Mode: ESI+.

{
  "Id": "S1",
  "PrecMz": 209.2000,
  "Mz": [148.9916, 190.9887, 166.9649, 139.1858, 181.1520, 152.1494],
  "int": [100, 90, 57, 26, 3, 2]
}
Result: Reads as siloxane background ion. This scan alone may not settle the call. (p = 0.81). Eluted at 33.5 min.

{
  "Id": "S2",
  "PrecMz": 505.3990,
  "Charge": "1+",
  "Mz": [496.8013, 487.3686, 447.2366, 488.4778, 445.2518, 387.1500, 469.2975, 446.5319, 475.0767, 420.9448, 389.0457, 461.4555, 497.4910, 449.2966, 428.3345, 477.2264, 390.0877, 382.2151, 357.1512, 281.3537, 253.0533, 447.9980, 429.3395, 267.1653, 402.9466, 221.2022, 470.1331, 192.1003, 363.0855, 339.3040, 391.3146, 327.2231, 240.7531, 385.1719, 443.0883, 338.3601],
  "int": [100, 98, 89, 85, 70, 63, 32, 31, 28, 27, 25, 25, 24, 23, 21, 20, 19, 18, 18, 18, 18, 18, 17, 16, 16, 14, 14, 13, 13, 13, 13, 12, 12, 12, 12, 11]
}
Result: Ion formula probably C30H53N2O4+. This scan alone may not settle the call. Much of the strong signal is not assigned to this ion. Eluted at 33.6 min.

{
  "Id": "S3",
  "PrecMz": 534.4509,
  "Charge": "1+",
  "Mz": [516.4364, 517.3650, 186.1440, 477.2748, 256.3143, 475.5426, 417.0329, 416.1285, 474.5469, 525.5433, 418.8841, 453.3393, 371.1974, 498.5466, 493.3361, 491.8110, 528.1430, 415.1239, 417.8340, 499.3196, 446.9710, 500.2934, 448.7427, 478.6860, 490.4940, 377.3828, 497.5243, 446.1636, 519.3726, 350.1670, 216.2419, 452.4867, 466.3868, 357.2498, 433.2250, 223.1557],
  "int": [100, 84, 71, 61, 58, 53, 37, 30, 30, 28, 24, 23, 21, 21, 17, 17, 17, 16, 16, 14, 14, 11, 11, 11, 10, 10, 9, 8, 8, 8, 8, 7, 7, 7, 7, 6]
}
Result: Ion formula probably C33H60NO4+. Eluted at 33.7 min.

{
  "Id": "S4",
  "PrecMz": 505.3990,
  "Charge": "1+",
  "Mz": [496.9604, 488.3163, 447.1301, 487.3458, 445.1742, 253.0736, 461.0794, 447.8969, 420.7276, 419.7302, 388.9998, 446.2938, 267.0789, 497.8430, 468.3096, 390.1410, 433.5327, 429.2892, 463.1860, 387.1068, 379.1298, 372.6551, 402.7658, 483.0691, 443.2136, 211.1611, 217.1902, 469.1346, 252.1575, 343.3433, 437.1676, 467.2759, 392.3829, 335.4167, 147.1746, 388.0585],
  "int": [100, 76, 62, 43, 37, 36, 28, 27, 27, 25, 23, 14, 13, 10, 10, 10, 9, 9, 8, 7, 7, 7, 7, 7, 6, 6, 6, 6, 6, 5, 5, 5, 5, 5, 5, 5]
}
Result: Ion formula probably C30H53N2O4+. This scan alone may not settle the call. Much of the strong signal is not assigned to this ion. Eluted at 33.8 min.

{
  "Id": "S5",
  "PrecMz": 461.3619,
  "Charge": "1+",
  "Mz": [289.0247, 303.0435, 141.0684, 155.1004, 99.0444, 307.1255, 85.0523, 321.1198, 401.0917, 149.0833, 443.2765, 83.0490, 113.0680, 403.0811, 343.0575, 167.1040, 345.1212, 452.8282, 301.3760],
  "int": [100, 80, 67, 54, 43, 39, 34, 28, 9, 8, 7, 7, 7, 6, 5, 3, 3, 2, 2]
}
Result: Ion formula probably C29H49O4+. Another ion of the same compound would help confirm this. Much of the strong signal is not assigned to this ion. Eluted at 33.8 min.

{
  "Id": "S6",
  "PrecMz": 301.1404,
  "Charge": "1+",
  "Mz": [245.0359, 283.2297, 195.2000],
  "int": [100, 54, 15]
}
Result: Ion formula probably C16H22NaO4+. Eluted at 33.9 min.

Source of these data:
Mass spectrometer: LTQ Velos ETD
Run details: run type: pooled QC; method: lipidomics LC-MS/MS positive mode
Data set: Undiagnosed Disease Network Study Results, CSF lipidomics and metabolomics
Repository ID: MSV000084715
